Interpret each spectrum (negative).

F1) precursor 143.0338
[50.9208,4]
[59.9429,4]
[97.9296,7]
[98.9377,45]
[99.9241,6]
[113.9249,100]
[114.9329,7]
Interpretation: Reads as inorganic or metal-containing ion. The spectrum may be mixed. tR 251 s. Collision energy 21.5.

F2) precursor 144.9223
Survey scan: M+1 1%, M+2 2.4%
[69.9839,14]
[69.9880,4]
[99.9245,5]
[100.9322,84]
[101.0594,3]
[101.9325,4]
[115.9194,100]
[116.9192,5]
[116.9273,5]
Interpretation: Reads as inorganic or metal-containing ion. tR 254 s. Collision energy 21.5.

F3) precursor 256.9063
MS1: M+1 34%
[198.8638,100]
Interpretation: Reads as inorganic or metal-containing ion. A better scan would help confirm this. tR 253 s. Collision energy 21.5.

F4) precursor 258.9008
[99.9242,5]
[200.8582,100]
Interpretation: Reads as inorganic or metal-containing ion. A better scan would help confirm this. tR 254 s. Collision energy 21.5.

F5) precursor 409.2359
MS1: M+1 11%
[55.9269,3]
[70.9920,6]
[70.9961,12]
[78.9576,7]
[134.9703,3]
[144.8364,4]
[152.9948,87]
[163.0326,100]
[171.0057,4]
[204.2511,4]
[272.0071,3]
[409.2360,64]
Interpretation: Probably LPA 16:0, C19H39O7P, as [M-H]-. tR 251 s. Collision energy 21.5.
Fragment ions: 409.2360: precursor; 171.0057: C3H8O6P-

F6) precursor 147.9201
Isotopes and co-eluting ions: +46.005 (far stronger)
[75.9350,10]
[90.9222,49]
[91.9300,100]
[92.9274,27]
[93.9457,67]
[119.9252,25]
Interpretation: Reads as inorganic or metal-containing ion. tR 251 s. Collision energy 21.5.

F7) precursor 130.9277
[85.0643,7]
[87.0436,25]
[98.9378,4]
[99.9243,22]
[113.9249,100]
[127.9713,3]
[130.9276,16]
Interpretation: Reads as inorganic or metal-containing ion. tR 251 s. Collision energy 21.5.

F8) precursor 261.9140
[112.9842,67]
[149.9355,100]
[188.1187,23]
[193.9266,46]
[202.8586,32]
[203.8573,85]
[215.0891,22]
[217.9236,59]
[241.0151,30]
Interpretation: Reads as inorganic or metal-containing ion. tR 250 s. Collision energy 21.5.

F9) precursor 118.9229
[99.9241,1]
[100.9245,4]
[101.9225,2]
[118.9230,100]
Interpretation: Reads as inorganic or metal-containing ion. tR 254 s. Collision energy 21.5.

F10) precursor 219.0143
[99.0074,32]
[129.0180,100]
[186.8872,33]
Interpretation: Tentative composition C7H7O8-. A better scan would help confirm this. The spectrum may be mixed. tR 253 s. Collision energy 21.5.

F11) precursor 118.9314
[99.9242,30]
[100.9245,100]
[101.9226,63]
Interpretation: Reads as inorganic or metal-containing ion. The spectrum may be mixed. tR 253 s. Collision energy 21.5.

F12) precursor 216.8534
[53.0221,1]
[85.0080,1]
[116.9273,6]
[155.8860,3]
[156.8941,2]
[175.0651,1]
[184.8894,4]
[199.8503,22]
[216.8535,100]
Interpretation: Reads as inorganic or metal-containing ion. tR 252 s. Collision energy 21.5.

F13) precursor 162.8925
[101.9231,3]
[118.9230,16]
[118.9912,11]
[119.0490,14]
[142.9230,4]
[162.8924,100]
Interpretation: Reads as inorganic or metal-containing ion. A better scan would help confirm this. The spectrum may be mixed. tR 252 s. Collision energy 21.5.

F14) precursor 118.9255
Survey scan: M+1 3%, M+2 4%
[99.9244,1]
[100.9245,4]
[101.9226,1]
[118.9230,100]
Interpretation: Reads as inorganic or metal-containing ion. tR 251 s. Collision energy 21.5.

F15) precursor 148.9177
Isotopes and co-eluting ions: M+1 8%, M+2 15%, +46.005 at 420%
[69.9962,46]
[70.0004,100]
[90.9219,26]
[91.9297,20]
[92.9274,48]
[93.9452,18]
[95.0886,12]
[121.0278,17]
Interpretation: Reads as inorganic or metal-containing ion. tR 253 s. Collision energy 21.5.

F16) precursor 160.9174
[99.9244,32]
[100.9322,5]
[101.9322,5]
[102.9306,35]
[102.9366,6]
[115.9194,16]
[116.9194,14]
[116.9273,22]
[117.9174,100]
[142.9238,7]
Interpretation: Reads as inorganic or metal-containing ion. The spectrum may be mixed. tR 251 s. Collision energy 21.5.

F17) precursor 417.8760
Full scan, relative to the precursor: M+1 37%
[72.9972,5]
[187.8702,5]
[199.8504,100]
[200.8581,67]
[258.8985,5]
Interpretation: Reads as inorganic or metal-containing ion. tR 251 s. Collision energy 21.5.

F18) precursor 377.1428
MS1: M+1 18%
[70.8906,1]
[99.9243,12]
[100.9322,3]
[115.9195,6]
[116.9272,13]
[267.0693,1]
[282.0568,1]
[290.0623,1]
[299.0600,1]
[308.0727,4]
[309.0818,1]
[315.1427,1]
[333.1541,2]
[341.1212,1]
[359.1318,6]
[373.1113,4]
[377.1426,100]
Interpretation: Reads as iron adduct ion (FeC16H32NO3Cl-). tR 252 s. Collision energy 21.5.

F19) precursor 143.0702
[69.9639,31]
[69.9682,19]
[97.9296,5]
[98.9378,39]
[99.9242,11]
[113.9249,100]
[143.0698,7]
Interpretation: Reads as inorganic or metal-containing ion. The spectrum may be mixed. tR 250 s. Collision energy 21.5.

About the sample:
Organism or sample type: Solanum lycopersicum
Mass spectrometer: Thermo Q Exactive Plus Orbitrap
Study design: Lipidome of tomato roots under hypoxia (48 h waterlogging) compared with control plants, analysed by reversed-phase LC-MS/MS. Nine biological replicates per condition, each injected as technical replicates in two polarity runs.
Material: roots
Strain: Moneymaker
Treatment: hypoxia (48 h waterlogging)
Method: C30 reversed phase, negative mode
Extract: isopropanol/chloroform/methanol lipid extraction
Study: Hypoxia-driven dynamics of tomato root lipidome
